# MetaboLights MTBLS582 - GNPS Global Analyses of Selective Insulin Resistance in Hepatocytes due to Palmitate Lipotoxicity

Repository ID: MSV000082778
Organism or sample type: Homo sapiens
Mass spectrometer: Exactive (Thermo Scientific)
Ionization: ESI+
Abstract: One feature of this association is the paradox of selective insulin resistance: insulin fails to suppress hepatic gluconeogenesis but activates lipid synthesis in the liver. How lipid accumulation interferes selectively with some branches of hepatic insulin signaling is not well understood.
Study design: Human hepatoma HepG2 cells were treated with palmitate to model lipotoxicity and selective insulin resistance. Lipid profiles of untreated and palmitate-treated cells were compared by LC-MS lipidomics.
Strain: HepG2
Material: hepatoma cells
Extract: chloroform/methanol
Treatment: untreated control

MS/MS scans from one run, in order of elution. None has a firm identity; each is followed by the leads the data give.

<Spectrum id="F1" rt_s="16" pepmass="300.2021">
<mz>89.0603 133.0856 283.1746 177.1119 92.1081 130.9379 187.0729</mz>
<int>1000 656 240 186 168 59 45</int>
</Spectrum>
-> Likely Hexaethylene glycol, OCCOCCOCCOCCOCCOCCO (C12H26O7, [M+NH4]+). This scan alone may not settle the call.
Annotated peaks: m/z 89.0603 C4H9O2+ (piece *CCOCCO) | m/z 133.0856 C6H13O3+ (piece *CCOCCOCCO)
Candidates for C12H26O7 [M+NH4]+, with the chance of each: Hexaethylene glycol, OCCOCCOCCOCCOCCOCCO: 0.88 | not listed: 0.12

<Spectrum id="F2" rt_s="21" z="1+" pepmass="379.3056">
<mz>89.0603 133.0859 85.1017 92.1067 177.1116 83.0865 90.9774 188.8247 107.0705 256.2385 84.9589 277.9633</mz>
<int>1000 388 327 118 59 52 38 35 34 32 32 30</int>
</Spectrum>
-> [M+H]+ of C20H42O6; a weak lead is 2-[2-[2-[2-(2-decoxyethoxy)ethoxy]ethoxy]ethoxy]ethanol, CCCCCCCCCCOCCOCCOCCOCCOCCO or something close to it.
Annotated peaks: m/z 83.0865 C6H11+ | m/z 85.1017 C6H13+ | m/z 89.0603 C4H9O2+ | m/z 133.0859 C6H13O3+
Candidates for C20H42O6 [M+H]+, with the chance of each: 2-[2-[2-[2-(2-decoxyethoxy)ethoxy]ethoxy]ethoxy]ethanol, CCCCCCCCCCOCCOCCOCCOCCOCCO: 0.36 | CCCCCCC(C)CCOCCOCCOCCOCCOCCO: 0.06 | not listed: 0.58

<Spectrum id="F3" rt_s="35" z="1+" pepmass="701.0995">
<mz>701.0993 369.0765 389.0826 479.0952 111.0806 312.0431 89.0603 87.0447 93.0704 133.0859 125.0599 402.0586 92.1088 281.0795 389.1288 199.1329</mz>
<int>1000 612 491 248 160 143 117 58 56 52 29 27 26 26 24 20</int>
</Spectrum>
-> By mass alone: 111.0806 C7H11O+, 93.0704 C7H9+, 89.0603 C4H9O2+, 87.0447 C4H7O2+. Often a marker: 89.0603 (polyethylene glycol unit); isomers are possible.

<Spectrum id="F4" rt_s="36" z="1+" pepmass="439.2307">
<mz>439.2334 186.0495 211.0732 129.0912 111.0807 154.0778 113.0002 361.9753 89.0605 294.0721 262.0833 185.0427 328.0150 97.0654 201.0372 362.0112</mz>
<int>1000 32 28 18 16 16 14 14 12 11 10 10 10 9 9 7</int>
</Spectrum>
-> By mass alone: 129.0912 C7H13O2+, 111.0807 C7H11O+, 97.0654 C6H9O+, 89.0605 C4H9O2+. Often a marker: 89.0605 (polyethylene glycol unit); isomers are possible.

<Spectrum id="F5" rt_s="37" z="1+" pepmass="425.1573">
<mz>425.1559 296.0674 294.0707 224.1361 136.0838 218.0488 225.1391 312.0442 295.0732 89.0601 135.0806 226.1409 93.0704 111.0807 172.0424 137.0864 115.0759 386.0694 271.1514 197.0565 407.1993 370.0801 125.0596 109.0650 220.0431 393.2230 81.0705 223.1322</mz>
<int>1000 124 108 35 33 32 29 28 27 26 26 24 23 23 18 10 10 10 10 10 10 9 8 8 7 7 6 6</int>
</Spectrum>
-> By mass alone: 135.0806 C9H11O+, 115.0759 C6H11O2+, 111.0807 C7H11O+, 109.0650 C7H9O+, 93.0704 C7H9+, 89.0601 C4H9O2+, 81.0705 C6H9+. Often a marker: 89.0601 (polyethylene glycol unit); isomers are possible.

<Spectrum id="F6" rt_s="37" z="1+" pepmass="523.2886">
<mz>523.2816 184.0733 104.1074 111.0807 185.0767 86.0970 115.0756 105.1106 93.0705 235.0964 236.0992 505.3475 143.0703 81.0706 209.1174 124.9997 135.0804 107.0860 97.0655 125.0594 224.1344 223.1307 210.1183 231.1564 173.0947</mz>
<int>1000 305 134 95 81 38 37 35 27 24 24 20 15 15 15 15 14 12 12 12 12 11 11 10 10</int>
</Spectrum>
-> By mass alone: 143.0703 C7H11O3+, 115.0756 C6H11O2+, 111.0807 C7H11O+, 104.1074 C5H14NO+, 93.0705 C7H9+, 86.0970 C5H12N+, 81.0706 C6H9+. Often a marker: 104.1074 (choline); isomers are possible.

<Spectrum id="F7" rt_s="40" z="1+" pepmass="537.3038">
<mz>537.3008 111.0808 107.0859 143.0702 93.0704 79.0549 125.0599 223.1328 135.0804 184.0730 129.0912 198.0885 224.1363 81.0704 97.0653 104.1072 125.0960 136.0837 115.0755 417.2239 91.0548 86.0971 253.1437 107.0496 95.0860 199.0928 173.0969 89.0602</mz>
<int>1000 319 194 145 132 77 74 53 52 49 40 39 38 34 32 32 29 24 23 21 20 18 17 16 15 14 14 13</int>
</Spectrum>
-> By mass alone: 135.0804 C9H11O+, 129.0912 C7H13O2+, 125.0599 C7H9O2+, 115.0755 C6H11O2+, 111.0808 C7H11O+, 107.0859 C8H11+, 107.0496 C7H7O+, 104.1072 C5H14NO+, 97.0653 C6H9O+, 93.0704 C7H9+, 91.0548 C7H7+, 86.0971 C5H12N+, 81.0704 C6H9+, 79.0549 C6H7+.

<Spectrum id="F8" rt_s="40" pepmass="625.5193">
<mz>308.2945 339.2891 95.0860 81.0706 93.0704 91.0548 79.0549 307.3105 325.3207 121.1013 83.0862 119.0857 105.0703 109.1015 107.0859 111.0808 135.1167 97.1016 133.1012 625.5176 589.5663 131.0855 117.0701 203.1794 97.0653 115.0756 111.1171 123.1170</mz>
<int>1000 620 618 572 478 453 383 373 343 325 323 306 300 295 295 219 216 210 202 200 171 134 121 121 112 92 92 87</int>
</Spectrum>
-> Best ion formula, uncertain: C41H69O4+. Likely class: Glycerolipids.
Annotated peaks: m/z 79.0549 C6H7+ | m/z 81.0706 C6H9+ | m/z 83.0862 C6H11+ | m/z 91.0548 C7H7+ | m/z 93.0704 C7H9+ | m/z 95.0860 C7H11+ | m/z 97.0653 C6H9O+ | m/z 97.1016 C7H13+ | m/z 105.0703 C8H9+ | m/z 107.0859 C8H11+ | m/z 109.1015 C8H13+ | m/z 111.0808 C7H11O+ | m/z 111.1171 C8H15+ | m/z 115.0756 C6H11O2+ | m/z 117.0701 C9H9+ | m/z 119.0857 C9H11+ | m/z 121.1013 C9H13+ | m/z 123.1170 C9H15+ | m/z 131.0855 C10H11+ | m/z 133.1012 C10H13+ | m/z 135.1167 C10H15+ | m/z 203.1794 C15H23+ | m/z 625.5176 precursor

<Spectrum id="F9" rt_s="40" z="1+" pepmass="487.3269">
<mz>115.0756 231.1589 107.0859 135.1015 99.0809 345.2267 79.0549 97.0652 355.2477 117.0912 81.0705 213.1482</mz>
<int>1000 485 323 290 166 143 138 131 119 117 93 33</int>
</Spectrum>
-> By mass alone: 117.0912 C6H13O2+, 115.0756 C6H11O2+, 107.0859 C8H11+, 99.0809 C6H11O+, 97.0652 C6H9O+, 81.0705 C6H9+, 79.0549 C6H7+.

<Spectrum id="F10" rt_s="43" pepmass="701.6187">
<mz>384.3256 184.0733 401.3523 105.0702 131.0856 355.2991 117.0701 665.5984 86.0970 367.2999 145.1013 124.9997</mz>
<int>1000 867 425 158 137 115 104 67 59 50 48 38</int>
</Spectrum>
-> By mass alone: 131.0856 C10H11+, 117.0701 C9H9+, 105.0702 C8H9+, 86.0970 C5H12N+.

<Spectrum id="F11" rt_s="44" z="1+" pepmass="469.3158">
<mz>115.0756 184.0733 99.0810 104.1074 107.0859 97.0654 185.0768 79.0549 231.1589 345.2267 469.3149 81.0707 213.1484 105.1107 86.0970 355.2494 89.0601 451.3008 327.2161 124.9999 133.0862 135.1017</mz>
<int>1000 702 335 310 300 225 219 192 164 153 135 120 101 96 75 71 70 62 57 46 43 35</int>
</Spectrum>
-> By mass alone: 115.0756 C6H11O2+, 107.0859 C8H11+, 104.1074 C5H14NO+, 99.0810 C6H11O+, 97.0654 C6H9O+, 89.0601 C4H9O2+, 86.0970 C5H12N+, 81.0707 C6H9+, 79.0549 C6H7+. Often a marker: 104.1074 (choline); isomers are possible.

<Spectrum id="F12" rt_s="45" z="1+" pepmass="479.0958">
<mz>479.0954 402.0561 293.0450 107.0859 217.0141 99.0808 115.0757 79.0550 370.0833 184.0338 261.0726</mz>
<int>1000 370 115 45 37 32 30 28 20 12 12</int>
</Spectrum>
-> C30H23S3+; most likely C30H23S3 as [M]+. No structure assigned.

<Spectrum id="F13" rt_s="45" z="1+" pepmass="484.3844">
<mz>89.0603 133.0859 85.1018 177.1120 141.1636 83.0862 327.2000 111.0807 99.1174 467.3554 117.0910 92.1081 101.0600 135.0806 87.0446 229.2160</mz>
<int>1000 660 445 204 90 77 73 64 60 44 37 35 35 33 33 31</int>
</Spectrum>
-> [M+NH4]+ of C24H50O8; a weak lead is CCCCCCCCCCOCCOCCOCCOCCOCCOCCOCCO or something close to it.
Annotated peaks: m/z 83.0862 C6H11+ | m/z 85.1018 C6H13+ | m/z 89.0603 C4H9O2+ | m/z 99.1174 C7H15+ | m/z 111.0807 C7H11O+ | m/z 133.0859 C6H13O3+ | m/z 141.1636 C10H21+ | m/z 177.1120 C8H17O4+
Candidates for C24H50O8 [M+NH4]+, with the chance of each: CCCCCCCCCCOCCOCCOCCOCCOCCOCCOCCO: 0.53 | not listed: 0.47

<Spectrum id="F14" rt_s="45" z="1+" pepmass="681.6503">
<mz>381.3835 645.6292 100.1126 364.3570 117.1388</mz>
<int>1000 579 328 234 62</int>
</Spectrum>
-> The ion is C42H85N2O4+.

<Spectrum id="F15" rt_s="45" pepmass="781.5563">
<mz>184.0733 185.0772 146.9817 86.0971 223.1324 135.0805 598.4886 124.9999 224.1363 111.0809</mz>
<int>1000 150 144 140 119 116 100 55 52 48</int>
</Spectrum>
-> By mass alone: 135.0805 C9H11O+, 86.0971 C5H12N+.

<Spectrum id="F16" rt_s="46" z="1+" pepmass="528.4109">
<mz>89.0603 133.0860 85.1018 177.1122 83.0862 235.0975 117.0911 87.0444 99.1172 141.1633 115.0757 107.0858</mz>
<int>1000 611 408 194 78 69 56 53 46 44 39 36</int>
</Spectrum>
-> [M+NH4]+ of C26H54O9; a weak lead is CCCCCCCCCCOCCOCCOCCOCCOCCOCCOCCOCCO or something close to it.
Annotated peaks: m/z 83.0862 C6H11+ | m/z 85.1018 C6H13+ | m/z 87.0444 C4H7O2+ | m/z 89.0603 C4H9O2+ | m/z 99.1172 C7H15+ | m/z 117.0911 C6H13O2+ | m/z 133.0860 C6H13O3+ | m/z 141.1633 C10H21+ | m/z 177.1122 C8H17O4+
Candidates for C26H54O9 [M+NH4]+, with the chance of each: CCCCCCCCCCOCCOCCOCCOCCOCCOCCOCCOCCO: 0.47 | CC(C)CCCCCCCOCCOCCOCCOCCOCCOCCOCCOCCO: 0.08 | CCCCCC(CCC)COCCOCCOCCOCCOCCOCCOCCOCCO: 0.04 | not listed: 0.41

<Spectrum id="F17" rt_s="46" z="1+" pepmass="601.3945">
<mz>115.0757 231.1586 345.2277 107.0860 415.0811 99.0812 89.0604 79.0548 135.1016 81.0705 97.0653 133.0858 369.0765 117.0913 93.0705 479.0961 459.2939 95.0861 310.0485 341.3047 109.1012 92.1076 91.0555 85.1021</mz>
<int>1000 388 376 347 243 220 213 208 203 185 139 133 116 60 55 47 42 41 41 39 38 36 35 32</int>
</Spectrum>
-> Best ion formula, uncertain: C32H57O10+.
Annotated peaks: m/z 79.0548 C6H7+ | m/z 81.0705 C6H9+ | m/z 89.0604 C4H9O2+ | m/z 93.0705 C7H9+ | m/z 95.0861 C7H11+ | m/z 97.0653 C6H9O+ | m/z 99.0812 C6H11O+ | m/z 107.0860 C8H11+ | m/z 115.0757 C6H11O2+ | m/z 117.0913 C6H13O2+ | m/z 133.0858 C6H13O3+ | m/z 135.1016 C6H15O3+ | m/z 345.2277 C18H33O6+

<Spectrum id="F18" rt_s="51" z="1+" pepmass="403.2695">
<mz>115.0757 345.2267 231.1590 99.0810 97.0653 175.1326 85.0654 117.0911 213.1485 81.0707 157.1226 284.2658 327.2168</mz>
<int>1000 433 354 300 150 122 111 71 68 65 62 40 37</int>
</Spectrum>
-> By mass alone: 157.1226 C9H17O2+, 117.0911 C6H13O2+, 115.0757 C6H11O2+, 99.0810 C6H11O+, 97.0653 C6H9O+, 85.0654 C5H9O+, 81.0707 C6H9+.

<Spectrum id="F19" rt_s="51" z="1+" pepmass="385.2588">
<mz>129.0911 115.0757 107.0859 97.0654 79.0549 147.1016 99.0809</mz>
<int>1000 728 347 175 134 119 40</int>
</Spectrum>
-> Formula candidates: C21H37O6+ 0.90. Top candidate: [M+H]+ of C21H36O6. If C21H37O6+: fragments: 147.1016 C7H15O3+, 129.0911 C7H13O2+, 115.0757 C6H11O2+, 107.0859 C8H11+, 99.0809 C6H11O+, 97.0654 C6H9O+, 79.0549 C6H7+.
